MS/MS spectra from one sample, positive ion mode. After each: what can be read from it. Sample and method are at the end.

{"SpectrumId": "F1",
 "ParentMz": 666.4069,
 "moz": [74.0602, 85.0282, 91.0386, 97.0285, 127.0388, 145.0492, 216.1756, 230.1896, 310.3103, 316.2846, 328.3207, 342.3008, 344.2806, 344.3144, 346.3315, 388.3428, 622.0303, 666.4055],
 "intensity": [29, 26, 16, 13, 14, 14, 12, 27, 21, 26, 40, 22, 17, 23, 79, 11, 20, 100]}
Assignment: Best ion formula, uncertain: C32H60NO13+. Confidence 0.73. Elutes at 8.3 min.
Structure candidates for C32H59NO13 [M+H]+, most likely first: CCCCC(CCCC)(CC(=O)NC(COC1OC(CO)C(O)C(O)C1O)COC1OC(CO)C(O)C(O)C1O)C1CCCCC1 (0.35); other (0.65)
Peak assignments: 74.0602 C3H8NO+; 85.0282 C4H5O2+; 91.0386 C3H7O3+; 97.0285 C5H5O2+; 127.0388 C6H7O3+; 145.0492 C6H9O4+; 310.3103 C20H40NO+; 316.2846 C18H38NO3+; 328.3207 C20H42NO2+; 342.3008 C20H40NO3+; 344.2806 C19H38NO4+; 344.3144 C20H42NO3+; 346.3315 C20H44NO3+; 388.3428 C22H46NO4+; 666.4055 C32H60NO13+ (precursor)

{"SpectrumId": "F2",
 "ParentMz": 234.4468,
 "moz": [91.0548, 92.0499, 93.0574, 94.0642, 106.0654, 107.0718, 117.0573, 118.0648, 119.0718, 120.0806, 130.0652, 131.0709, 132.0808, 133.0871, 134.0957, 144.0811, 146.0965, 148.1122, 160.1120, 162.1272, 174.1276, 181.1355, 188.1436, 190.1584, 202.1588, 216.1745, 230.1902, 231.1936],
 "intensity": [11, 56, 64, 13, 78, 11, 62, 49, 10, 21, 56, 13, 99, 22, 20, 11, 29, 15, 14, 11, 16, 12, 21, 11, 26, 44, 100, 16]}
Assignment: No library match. Formula: undetermined. Elutes at 8.3 min.

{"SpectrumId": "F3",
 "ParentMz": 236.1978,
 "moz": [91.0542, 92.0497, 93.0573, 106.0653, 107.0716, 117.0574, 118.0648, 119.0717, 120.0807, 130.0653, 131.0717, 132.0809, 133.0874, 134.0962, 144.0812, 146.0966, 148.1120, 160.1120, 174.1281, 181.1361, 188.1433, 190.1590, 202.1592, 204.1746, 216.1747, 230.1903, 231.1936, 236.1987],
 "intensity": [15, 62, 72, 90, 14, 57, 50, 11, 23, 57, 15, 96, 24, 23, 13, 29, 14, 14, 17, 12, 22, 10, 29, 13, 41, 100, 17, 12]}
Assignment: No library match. Formula: undetermined. Elutes at 8.3 min.

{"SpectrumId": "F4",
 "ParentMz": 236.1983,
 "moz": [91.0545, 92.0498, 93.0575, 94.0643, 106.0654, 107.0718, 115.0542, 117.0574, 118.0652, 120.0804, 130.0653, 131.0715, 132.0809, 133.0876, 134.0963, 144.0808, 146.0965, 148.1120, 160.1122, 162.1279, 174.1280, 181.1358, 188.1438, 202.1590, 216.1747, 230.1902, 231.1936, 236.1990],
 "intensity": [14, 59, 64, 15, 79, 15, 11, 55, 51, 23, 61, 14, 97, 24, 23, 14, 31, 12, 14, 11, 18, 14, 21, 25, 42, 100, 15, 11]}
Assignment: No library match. Formula: undetermined. Elutes at 8.4 min.

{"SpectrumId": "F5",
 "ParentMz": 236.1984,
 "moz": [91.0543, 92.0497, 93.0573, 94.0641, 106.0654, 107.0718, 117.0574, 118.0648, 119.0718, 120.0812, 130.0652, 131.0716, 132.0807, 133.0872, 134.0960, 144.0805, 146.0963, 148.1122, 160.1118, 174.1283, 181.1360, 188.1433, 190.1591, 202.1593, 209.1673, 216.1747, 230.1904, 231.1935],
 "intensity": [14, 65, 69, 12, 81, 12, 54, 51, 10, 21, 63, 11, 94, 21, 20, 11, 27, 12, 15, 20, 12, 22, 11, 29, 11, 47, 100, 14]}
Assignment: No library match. Formula: undetermined. Elutes at 8.4 min.

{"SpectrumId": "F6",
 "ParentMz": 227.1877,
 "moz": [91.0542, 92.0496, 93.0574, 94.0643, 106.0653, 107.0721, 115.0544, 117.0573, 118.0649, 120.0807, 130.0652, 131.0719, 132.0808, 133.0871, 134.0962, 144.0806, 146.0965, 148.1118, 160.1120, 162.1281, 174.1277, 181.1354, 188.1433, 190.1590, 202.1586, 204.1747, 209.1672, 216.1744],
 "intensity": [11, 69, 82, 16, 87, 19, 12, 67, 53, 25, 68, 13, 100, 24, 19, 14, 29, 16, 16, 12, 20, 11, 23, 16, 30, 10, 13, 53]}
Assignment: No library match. Formula: undetermined. Elutes at 8.4 min.

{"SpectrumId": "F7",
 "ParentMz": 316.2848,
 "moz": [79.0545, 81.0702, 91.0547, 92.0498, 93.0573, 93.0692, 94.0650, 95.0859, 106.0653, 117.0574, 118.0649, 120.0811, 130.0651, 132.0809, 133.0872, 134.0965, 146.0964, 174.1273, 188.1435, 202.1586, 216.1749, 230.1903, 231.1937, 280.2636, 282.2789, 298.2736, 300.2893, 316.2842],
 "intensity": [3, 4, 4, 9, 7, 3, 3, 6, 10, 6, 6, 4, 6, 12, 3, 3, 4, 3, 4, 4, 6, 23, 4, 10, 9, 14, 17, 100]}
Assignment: Best ion formula, uncertain: C18H38NO3+. This scan alone may not settle the call. Elutes at 8.4 min.

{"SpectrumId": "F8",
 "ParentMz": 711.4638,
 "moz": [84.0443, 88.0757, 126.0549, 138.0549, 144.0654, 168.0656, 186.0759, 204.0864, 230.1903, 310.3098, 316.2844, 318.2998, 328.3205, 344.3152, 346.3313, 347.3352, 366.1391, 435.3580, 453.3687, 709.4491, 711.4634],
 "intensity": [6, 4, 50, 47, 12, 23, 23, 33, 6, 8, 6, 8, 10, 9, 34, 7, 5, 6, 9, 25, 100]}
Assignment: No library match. Formula: undetermined. Small ions: 88.0757 C4H10NO+, 84.0443 C4H6NO+. Elutes at 8.4 min.

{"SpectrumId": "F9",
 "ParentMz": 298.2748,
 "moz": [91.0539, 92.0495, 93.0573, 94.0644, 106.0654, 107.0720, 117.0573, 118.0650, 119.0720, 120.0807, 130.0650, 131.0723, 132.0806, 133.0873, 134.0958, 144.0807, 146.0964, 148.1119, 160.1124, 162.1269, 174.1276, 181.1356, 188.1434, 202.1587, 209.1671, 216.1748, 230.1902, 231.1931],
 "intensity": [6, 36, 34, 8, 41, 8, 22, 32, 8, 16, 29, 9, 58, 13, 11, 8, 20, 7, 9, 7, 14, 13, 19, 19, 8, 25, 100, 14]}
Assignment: Best ion formula, uncertain: C18H36NO2+. This scan alone may not settle the call. Elutes at 8.4 min.

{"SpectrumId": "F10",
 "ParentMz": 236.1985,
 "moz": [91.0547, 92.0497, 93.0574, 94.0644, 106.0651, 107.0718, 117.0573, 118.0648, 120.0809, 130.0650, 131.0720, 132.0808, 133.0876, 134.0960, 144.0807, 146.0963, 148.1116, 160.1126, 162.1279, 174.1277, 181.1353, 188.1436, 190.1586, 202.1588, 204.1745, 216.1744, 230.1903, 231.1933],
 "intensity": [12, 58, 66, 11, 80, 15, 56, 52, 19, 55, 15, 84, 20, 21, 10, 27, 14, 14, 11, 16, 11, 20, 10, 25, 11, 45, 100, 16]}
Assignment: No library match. Formula: undetermined. Elutes at 8.4 min.

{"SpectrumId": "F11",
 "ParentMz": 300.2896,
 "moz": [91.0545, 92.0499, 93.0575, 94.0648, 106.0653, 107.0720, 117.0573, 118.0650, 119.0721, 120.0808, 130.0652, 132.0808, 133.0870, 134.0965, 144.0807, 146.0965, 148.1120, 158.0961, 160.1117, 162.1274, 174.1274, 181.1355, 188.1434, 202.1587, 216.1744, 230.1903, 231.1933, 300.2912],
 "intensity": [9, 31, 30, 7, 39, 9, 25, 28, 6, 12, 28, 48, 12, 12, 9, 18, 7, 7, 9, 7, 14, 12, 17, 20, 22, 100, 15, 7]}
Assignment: Best ion formula, uncertain: C18H38NO2+. Elutes at 8.5 min.

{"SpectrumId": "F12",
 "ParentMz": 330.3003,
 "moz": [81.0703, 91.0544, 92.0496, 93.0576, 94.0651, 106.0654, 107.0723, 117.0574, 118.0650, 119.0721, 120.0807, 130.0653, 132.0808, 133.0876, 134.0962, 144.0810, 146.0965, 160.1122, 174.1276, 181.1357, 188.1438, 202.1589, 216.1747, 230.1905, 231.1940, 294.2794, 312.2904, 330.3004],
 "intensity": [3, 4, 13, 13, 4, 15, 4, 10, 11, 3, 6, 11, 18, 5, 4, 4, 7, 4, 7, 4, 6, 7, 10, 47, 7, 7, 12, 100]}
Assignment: Best ion formula, uncertain: C19H40NO3+. Elutes at 8.5 min.

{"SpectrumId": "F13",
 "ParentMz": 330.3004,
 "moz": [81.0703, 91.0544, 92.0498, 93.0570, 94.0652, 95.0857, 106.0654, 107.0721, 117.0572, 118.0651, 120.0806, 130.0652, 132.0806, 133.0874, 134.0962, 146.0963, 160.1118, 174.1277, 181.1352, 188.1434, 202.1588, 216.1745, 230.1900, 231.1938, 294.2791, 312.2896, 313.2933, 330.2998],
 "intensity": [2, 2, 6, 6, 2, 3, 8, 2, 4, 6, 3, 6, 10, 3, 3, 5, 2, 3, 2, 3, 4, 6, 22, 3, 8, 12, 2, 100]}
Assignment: Best ion formula, uncertain: C19H40NO3+. Elutes at 8.5 min.

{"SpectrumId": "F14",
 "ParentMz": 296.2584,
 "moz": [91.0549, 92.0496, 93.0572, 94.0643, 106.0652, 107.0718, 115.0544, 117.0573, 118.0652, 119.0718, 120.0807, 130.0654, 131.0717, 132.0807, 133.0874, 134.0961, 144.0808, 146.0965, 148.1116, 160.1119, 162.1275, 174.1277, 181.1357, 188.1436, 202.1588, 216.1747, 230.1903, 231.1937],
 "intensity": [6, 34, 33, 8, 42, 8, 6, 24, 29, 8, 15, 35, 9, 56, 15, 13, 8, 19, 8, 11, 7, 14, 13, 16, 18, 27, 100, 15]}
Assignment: Best ion formula, uncertain: C18H34NO2+. Confidence 0.65. Elutes at 8.5 min.
Peak assignments: 91.0549 C7H7+; 92.0496 C6H6N+; 94.0643 C6H8N+; 106.0652 C7H8N+; 115.0544 C9H7+; 118.0652 C8H8N+

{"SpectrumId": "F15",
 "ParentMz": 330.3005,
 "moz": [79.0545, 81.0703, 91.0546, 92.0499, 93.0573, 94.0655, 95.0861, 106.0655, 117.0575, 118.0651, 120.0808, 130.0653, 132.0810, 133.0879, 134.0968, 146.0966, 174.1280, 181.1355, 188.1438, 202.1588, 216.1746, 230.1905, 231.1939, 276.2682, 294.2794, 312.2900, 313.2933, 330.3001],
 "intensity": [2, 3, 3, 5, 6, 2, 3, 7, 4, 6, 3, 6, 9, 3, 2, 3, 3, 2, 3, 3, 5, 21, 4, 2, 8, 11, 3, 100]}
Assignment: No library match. Formula: undetermined. Losses from the precursor: H2O to 312.2900, 2 H2O to 294.2794. Small ions: 118.0651 C8H8N+, 106.0655 C7H8N+, 95.0861 C7H11+, 94.0655 C6H8N+, 92.0499 C6H6N+, 91.0546 C7H7+, 81.0703 C6H9+, 79.0545 C6H7+. Elutes at 8.5 min.

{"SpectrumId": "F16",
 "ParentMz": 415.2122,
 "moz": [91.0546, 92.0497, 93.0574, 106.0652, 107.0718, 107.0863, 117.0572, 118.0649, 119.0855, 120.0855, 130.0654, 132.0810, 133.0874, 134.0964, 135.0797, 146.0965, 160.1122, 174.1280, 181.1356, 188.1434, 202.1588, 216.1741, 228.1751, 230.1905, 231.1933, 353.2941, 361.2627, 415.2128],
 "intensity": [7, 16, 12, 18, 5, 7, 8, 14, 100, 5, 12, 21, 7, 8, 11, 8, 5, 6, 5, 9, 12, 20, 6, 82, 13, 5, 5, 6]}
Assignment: Best ion formula, uncertain: C24H31O6+. This scan alone may not settle the call. Much of the strong signal is not assigned to this ion. Elutes at 8.5 min.

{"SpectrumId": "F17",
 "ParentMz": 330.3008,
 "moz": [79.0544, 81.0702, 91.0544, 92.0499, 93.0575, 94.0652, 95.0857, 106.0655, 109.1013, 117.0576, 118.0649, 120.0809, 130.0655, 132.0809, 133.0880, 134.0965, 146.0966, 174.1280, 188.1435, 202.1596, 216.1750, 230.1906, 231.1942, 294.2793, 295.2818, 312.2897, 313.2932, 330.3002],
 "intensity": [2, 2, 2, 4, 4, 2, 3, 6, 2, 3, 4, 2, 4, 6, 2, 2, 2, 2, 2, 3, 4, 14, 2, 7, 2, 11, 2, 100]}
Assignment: Best ion formula, uncertain: C19H40NO3+. Confidence 0.52. Elutes at 8.5 min.
Peak assignments: 79.0544 C6H7+; 81.0702 C6H9+; 91.0544 C7H7+; 92.0499 C6H6N+; 94.0652 C6H8N+; 95.0857 C7H11+; 106.0655 C7H8N+; 109.1013 C8H13+; 294.2793 C19H36NO+ (loss of 2 H2O); 312.2897 C19H38NO2+ (loss of H2O); 330.3002 C19H40NO3+ (precursor)

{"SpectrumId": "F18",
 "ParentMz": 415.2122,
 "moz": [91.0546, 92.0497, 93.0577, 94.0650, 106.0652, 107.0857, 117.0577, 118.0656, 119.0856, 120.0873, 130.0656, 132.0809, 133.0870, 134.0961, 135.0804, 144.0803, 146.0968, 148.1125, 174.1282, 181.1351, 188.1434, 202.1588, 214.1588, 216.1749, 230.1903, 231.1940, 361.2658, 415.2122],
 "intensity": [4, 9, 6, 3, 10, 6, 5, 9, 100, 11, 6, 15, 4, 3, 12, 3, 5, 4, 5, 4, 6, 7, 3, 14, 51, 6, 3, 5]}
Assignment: Best ion formula, uncertain: C24H31O6+. Confidence 0.58. Elutes at 8.6 min.
Peak assignments: 91.0546 C7H7+; 107.0857 C8H11+; 119.0856 C9H11+; 135.0804 C9H11O+; 415.2122 C24H31O6+ (precursor)

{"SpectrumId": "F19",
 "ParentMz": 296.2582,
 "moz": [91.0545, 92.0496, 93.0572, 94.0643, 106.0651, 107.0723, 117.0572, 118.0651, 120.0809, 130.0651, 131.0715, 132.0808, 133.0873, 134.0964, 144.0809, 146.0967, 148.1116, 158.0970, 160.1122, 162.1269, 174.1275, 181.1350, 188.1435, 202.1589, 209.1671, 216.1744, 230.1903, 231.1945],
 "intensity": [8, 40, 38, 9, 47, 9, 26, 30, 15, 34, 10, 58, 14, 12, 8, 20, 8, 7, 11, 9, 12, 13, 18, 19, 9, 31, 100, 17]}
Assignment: Best ion formula, uncertain: C18H34NO2+. Confidence 0.65. Elutes at 8.6 min.
Peak assignments: 91.0545 C7H7+; 92.0496 C6H6N+; 94.0643 C6H8N+; 106.0651 C7H8N+; 118.0651 C8H8N+

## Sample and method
Source: Xestospongia (sponge)
Preparation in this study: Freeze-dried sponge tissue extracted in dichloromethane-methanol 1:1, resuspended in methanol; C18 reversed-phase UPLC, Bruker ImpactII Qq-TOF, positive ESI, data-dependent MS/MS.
Extract: dichloromethane-methanol (1:1)
Method: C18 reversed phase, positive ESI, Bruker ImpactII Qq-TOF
Material: frozen sponge tissue
Setting: Solomon Islands
Title: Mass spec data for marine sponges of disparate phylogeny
